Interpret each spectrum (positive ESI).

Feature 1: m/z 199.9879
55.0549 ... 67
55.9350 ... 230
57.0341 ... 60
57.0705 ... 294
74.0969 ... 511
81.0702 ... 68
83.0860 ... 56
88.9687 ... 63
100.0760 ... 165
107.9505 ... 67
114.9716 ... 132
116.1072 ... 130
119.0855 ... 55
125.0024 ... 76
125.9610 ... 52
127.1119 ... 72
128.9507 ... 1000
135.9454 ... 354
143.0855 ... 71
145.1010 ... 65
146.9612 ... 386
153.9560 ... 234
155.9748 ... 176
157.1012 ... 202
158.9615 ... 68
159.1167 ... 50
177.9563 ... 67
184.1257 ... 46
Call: Probably not a sample metabolite as such: iron adduct ion, FeC5H8N2O3+. Estimated probability 0.96. Retention 3.8 min.

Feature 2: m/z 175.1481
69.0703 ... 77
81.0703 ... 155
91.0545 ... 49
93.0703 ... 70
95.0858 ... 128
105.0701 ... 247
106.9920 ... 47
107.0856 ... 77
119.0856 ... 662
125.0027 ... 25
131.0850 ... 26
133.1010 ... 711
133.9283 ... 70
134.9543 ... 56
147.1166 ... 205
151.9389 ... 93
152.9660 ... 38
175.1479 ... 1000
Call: Small ions: 147.1166 C11H15+, 119.0856 C9H11+, 107.0856 C8H11+, 105.0701 C8H9+, 95.0858 C7H11+, 93.0703 C7H9+, 91.0545 C7H7+, 81.0703 C6H9+, 69.0703 C5H9+. Retention 3.8 min.

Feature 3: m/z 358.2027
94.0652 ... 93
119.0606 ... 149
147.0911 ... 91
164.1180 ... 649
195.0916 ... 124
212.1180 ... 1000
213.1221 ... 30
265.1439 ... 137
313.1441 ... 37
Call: Small ions: 164.1180 C9H14N3+, 119.0606 C7H7N2+, 94.0652 C6H8N+. Retention 3.8 min.

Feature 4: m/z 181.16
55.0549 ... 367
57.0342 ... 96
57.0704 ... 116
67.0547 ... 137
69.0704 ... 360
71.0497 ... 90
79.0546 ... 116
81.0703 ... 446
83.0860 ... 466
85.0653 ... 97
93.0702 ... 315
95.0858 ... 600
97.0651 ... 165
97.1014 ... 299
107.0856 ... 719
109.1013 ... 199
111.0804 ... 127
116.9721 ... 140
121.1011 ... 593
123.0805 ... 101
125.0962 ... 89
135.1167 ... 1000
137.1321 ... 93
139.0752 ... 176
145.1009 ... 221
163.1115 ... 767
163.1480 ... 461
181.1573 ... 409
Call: Small ions: 163.1480 C12H19+, 137.1321 C10H17+, 125.0962 C8H13O+, 123.0805 C8H11O+, 111.0804 C7H11O+, 109.1013 C8H13+, 107.0856 C8H11+, 97.1014 C7H13+, 97.0651 C6H9O+, 95.0858 C7H11+, 93.0702 C7H9+, 85.0653 C5H9O+, 83.0860 C6H11+, 81.0703 C6H9+, 79.0546 C6H7+, 71.0497 C4H7O+, 69.0704 C5H9+, 67.0547 C5H7+, 57.0704 C4H9+. Retention 3.8 min.

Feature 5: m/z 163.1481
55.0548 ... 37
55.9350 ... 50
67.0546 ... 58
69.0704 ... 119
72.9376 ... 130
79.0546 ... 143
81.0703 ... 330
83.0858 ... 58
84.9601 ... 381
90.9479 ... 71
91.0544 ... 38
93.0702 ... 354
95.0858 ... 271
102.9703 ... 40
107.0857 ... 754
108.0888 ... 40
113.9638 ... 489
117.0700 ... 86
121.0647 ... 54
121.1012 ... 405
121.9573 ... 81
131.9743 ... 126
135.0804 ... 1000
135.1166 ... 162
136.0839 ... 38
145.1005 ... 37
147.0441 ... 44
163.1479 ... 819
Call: Small ions: 107.0857 C8H11+, 95.0858 C7H11+, 93.0702 C7H9+, 83.0858 C6H11+, 81.0703 C6H9+, 79.0546 C6H7+, 69.0704 C5H9+, 67.0546 C5H7+. Retention 3.8 min.

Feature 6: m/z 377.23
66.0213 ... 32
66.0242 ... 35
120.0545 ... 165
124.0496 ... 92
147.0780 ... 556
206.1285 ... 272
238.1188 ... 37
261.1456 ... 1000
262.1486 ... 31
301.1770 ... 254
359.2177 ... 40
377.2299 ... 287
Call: Unassigned. Retention 3.8 min.

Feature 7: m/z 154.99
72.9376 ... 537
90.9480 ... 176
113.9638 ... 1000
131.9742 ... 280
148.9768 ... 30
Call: Likely inorganic or metal-containing ion. Estimated probability 0.80. Retention 3.8 min.

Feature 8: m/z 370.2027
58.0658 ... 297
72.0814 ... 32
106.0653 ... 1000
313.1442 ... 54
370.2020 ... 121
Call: Small ions: 106.0653 C7H8N+. Retention 3.8 min.

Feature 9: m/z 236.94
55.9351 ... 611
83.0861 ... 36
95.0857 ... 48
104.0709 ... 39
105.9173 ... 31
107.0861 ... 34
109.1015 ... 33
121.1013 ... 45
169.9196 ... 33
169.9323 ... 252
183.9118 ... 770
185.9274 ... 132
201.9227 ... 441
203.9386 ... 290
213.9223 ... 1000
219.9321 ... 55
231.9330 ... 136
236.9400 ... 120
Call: Likely inorganic or metal-containing ion. Estimated probability 0.80. Retention 3.9 min.

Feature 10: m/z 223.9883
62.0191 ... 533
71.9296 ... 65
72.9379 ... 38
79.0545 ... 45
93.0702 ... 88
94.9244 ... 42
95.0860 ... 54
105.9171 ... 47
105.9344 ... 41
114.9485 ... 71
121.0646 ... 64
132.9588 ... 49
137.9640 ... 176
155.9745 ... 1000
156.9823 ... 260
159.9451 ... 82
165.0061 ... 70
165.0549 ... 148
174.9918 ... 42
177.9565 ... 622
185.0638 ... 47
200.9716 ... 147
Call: Likely inorganic or metal-containing ion. Estimated probability 0.80. Retention 3.9 min.

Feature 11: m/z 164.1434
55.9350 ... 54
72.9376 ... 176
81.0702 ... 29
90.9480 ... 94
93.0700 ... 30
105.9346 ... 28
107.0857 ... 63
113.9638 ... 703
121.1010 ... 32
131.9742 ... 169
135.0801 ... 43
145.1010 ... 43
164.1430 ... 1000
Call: Small ions: 107.0857 C8H11+. Retention 3.9 min.

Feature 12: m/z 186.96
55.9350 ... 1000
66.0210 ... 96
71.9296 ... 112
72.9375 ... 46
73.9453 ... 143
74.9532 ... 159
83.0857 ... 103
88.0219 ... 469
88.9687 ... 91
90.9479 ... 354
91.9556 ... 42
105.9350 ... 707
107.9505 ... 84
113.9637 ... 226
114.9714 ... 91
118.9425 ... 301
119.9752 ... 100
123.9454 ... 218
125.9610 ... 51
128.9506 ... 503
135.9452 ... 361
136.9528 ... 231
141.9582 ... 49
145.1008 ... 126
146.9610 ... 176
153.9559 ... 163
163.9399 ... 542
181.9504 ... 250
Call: Likely inorganic or metal-containing ion. Estimated probability 0.80. Retention 3.9 min.

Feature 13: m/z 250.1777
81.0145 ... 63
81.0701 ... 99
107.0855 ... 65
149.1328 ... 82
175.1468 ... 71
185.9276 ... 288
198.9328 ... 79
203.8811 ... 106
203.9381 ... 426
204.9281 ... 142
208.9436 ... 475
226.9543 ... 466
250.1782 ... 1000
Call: Small ions: 81.0701 C6H9+. Retention 3.9 min.

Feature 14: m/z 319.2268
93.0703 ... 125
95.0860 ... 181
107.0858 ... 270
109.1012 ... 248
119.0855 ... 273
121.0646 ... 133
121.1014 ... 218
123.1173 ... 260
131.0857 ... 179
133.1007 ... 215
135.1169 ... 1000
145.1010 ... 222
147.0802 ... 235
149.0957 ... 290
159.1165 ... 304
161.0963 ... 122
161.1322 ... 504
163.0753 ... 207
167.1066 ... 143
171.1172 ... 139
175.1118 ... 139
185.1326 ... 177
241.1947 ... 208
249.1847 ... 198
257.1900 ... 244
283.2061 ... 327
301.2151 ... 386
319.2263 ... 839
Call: Small ions: 171.1172 C13H15+, 161.1322 C12H17+, 159.1165 C12H15+, 147.0802 C10H11O+, 145.1010 C11H13+, 131.0857 C10H11+, 123.1173 C9H15+, 121.0646 C8H9O+, 119.0855 C9H11+, 109.1012 C8H13+, 107.0858 C8H11+, 95.0860 C7H11+, 93.0703 C7H9+. Retention 3.9 min.

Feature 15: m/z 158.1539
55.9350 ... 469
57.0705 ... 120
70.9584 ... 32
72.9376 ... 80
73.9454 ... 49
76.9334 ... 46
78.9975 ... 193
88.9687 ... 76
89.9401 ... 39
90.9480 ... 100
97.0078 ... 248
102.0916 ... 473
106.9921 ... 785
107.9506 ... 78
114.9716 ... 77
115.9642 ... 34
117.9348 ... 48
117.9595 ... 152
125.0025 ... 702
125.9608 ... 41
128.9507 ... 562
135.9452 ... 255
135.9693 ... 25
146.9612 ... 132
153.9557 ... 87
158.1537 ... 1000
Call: Small ions: 102.0916 C5H12NO+. Retention 3.9 min.

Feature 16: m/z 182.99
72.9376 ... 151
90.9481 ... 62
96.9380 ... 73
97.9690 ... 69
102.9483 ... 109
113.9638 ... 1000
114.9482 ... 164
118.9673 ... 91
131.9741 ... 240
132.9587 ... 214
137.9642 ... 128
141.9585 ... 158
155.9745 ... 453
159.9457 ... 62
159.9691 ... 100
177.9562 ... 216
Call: Likely inorganic or metal-containing ion. Estimated probability 0.80. Retention 4.0 min.

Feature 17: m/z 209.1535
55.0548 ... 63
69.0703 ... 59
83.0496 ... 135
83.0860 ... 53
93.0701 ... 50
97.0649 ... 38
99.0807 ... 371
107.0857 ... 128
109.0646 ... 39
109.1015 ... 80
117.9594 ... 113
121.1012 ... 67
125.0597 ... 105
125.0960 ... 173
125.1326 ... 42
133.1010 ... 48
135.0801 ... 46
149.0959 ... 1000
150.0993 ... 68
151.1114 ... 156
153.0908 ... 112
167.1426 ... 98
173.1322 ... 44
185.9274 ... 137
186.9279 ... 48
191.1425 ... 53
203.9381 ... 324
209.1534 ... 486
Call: Small ions: 151.1114 C10H15O+, 149.0959 C10H13O+, 125.0960 C8H13O+, 125.0597 C7H9O2+, 109.1015 C8H13+, 107.0857 C8H11+, 99.0807 C6H11O+, 83.0860 C6H11+, 83.0496 C5H7O+, 69.0703 C5H9+, 55.0548 C4H7+. Retention 4.0 min.

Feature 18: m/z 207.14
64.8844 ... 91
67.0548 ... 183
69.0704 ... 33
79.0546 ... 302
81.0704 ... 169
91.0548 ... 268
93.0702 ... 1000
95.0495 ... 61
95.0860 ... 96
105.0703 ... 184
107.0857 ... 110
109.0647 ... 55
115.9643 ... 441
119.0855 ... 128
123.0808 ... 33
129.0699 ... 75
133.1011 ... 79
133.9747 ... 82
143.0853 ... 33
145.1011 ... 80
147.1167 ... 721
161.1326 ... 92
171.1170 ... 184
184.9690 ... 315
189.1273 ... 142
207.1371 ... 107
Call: Small ions: 161.1326 C12H17+, 107.0857 C8H11+, 105.0703 C8H9+, 95.0860 C7H11+, 95.0495 C6H7O+, 93.0702 C7H9+, 91.0548 C7H7+, 81.0704 C6H9+, 79.0546 C6H7+, 67.0548 C5H7+. Retention 4.0 min.

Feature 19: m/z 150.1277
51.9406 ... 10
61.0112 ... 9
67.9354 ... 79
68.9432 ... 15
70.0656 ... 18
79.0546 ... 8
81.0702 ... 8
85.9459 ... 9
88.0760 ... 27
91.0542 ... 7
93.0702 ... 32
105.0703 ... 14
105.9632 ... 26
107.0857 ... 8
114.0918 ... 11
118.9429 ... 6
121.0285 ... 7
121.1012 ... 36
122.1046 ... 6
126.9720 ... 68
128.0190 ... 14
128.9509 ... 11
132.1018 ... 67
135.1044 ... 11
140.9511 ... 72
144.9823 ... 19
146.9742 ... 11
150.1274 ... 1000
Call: Small ions: 107.0857 C8H11+, 105.0703 C8H9+, 93.0702 C7H9+, 91.0542 C7H7+, 81.0702 C6H9+, 79.0546 C6H7+, 70.0656 C4H8N+. Retention 4.1 min.

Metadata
Organism or sample type: Euphorbiaceae
Mass spectrometer: Q-Exactive Plus
Preparation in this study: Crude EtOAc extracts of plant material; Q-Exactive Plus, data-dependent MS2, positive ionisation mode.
Method: Q-Exactive Plus, ddMS2, positive mode
Material: plant crude extract
Extract: ethyl acetate
Setting: New Caledonia
Project: New Caledonian Euphorbiaceae part1
Tags: euphorbiaceae, new-caledonia
Accession: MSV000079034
